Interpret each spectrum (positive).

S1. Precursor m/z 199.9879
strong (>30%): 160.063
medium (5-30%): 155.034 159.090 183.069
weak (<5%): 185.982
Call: Reads as inorganic or metal-containing ion. A better scan would help confirm this. (p = 0.78). Observed at 2.0 min. Collision energy 35.

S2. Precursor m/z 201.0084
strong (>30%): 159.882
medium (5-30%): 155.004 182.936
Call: Reads as inorganic or metal-containing ion. (p = 0.65) The spectrum may be mixed. Observed at 2.1 min. Collision energy 35.

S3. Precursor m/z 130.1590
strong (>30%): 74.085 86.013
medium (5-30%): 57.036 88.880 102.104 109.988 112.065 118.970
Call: Best ion formula, uncertain: C8H20N+. Some main peaks are unassigned, so the spectrum may be mixed. Observed at 2.5 min. Collision energy 35.

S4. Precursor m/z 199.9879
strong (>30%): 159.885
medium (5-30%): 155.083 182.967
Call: Reads as inorganic or metal-containing ion. (p = 0.65). Observed at 2.7 min. Collision energy 35.

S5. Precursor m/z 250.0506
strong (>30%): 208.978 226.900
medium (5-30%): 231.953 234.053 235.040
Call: Reads as inorganic or metal-containing ion. A better scan would help confirm this. (p = 0.78). Observed at 4.9 min. Collision energy 35.

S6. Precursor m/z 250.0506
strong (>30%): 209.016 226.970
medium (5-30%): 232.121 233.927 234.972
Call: Reads as inorganic or metal-containing ion. A better scan would help confirm this. (p = 0.78). Observed at 5.8 min. Collision energy 35.

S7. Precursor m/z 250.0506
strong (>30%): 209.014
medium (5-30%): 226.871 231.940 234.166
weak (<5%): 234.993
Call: Reads as inorganic or metal-containing ion. A better scan would help confirm this. (p = 0.78). Observed at 6.6 min. Collision energy 35.

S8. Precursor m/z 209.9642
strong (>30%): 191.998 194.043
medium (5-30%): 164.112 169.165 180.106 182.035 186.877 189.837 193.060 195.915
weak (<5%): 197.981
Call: Reads as inorganic or metal-containing ion. A better scan would help confirm this. (p = 0.78). Observed at 6.9 min. Collision energy 35.

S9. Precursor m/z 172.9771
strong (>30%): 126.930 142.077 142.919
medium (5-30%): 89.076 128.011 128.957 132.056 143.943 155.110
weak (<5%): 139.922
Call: Reads as inorganic or metal-containing ion. A better scan would help confirm this. (p = 0.78). Observed at 7.0 min. Collision energy 35.

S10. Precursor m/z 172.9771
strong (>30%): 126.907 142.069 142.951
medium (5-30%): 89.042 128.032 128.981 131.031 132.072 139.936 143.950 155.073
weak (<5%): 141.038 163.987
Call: Reads as inorganic or metal-containing ion. A better scan would help confirm this. (p = 0.78). Observed at 7.7 min. Collision energy 35.

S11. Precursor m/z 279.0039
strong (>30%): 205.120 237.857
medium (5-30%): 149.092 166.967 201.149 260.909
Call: Reads as inorganic or metal-containing ion. A better scan would help confirm this. (p = 0.78). Observed at 7.8 min. Collision energy 35.

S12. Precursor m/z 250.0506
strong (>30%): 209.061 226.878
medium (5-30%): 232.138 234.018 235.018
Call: Reads as inorganic or metal-containing ion. A better scan would help confirm this. (p = 0.78). Observed at 8.3 min. Collision energy 35.

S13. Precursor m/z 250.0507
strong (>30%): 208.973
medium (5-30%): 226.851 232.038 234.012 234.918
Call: Reads as inorganic or metal-containing ion. (p = 0.80). Observed at 9.4 min. Collision energy 35.

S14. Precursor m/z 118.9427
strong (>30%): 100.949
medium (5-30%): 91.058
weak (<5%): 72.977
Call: Reads as inorganic or metal-containing ion. (p = 0.65). Observed at 10.2 min. Collision energy 35.

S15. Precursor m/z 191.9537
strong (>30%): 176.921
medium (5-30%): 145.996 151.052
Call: Reads as inorganic or metal-containing ion. (p = 0.65). Observed at 10.4 min. Collision energy 35.

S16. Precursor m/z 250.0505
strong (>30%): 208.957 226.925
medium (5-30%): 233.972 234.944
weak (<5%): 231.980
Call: Reads as inorganic or metal-containing ion. A better scan would help confirm this. (p = 0.78). Observed at 10.8 min. Collision energy 35.

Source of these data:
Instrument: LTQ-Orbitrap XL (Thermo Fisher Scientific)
Sample: blank injection
Title: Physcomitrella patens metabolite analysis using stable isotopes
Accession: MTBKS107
